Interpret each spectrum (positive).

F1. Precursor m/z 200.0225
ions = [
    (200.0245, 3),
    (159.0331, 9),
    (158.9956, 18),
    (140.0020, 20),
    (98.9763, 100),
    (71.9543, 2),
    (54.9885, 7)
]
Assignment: Probably not a sample metabolite as such: calcium adduct ion, CaC6H10NO4+. Elutes at 0.1 min.

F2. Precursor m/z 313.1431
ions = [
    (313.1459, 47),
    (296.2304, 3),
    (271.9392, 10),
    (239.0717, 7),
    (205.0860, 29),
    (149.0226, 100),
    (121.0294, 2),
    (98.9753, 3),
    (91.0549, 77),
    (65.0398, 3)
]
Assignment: Likely Benzyl butyl phthalate, CCCCOC(=O)c1ccccc1C(=O)OCc1ccccc1 or a close isomer (C19H20O4, [M+H]+). Class: Benzene and substituted derivatives. Elutes at 0.1 min.
Structure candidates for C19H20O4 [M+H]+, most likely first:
- Benzyl butyl phthalate, CCCCOC(=O)c1ccccc1C(=O)OCc1ccccc1 0.45
- none of these 0.55
Peaks:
- 91.0549 = C7H7+
- 149.0226 = C8H5O3+
- 205.0860 = C12H13O3+
- 239.0717 = C15H11O3+ (loss of C4H10O)
- 313.1459 = precursor

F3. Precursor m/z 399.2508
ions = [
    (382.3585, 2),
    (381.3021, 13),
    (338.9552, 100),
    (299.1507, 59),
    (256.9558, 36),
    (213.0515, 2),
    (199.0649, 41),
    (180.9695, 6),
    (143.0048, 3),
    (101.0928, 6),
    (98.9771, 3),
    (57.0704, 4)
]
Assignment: The ion is C18H40O7P+. A better scan would help confirm this. Elutes at 0.2 min.

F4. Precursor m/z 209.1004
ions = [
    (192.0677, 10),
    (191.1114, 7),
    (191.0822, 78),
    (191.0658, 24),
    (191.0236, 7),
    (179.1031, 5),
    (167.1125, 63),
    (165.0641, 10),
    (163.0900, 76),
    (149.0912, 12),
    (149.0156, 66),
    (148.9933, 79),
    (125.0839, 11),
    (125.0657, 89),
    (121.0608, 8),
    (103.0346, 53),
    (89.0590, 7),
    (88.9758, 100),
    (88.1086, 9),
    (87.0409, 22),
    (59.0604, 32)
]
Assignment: Tentative composition C8H17O6+. The call may need more than this one scan. Elutes at 0.4 min.

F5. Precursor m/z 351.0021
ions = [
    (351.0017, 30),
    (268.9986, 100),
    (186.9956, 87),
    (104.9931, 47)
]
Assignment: Probably not a sample metabolite as such: salt cluster ion, C8H12O8Na5+. Elutes at 0.4 min.

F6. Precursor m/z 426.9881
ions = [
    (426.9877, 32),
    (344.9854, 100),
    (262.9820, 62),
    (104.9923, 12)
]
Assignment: Reads as inorganic or metal-containing ion. Elutes at 0.4 min.

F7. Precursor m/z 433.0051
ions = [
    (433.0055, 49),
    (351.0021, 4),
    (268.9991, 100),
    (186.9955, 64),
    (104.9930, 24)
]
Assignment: Probably not a sample metabolite as such: salt cluster ion, C10H15O10Na6+. Elutes at 0.4 min.

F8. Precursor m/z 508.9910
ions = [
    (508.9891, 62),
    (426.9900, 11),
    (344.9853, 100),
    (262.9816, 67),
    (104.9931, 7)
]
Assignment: Reads as inorganic or metal-containing ion. Elutes at 0.4 min.

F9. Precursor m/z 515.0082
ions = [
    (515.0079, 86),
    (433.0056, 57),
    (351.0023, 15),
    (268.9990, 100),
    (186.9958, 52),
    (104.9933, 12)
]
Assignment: Probably not a sample metabolite as such: salt cluster ion, C12H18O12Na7+. Elutes at 0.4 min.

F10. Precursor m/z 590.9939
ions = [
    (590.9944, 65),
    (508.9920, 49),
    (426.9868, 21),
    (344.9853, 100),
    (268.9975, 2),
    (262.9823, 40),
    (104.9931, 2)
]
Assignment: Reads as inorganic or metal-containing ion. Elutes at 0.4 min.

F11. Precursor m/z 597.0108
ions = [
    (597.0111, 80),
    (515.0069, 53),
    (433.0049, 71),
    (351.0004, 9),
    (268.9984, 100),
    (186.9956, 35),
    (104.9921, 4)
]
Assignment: Probably not a sample metabolite as such: salt cluster ion, C14H21O14Na8+. Elutes at 0.4 min.

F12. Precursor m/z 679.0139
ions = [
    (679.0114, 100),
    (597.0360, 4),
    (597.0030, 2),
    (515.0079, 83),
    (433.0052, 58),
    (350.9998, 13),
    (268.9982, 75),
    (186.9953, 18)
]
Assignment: Probably not a sample metabolite as such: salt cluster ion, C16H24O16Na9+. Elutes at 0.4 min.

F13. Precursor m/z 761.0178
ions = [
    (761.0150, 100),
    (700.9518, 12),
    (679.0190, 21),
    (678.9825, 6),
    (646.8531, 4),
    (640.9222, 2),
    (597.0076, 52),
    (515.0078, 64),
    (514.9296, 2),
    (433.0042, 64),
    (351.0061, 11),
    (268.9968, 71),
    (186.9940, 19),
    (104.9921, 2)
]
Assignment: Probably not a sample metabolite as such: salt cluster ion, C18H27O18Na10+. Elutes at 0.4 min.

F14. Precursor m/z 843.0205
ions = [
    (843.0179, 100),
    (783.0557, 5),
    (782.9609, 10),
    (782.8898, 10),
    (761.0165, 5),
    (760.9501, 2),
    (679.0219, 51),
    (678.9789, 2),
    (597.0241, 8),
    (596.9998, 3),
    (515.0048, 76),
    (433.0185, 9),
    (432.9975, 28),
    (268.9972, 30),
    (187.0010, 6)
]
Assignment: Probably not a sample metabolite as such: salt cluster ion, C20H30O20Na11+. Elutes at 0.4 min.

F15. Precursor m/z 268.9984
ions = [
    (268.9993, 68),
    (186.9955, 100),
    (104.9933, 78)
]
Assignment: Probably not a sample metabolite as such: salt cluster ion, C6H9O6Na4+. Elutes at 0.4 min.

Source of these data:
Method: positive mode
Run type: standard
Material: lipid standards
Data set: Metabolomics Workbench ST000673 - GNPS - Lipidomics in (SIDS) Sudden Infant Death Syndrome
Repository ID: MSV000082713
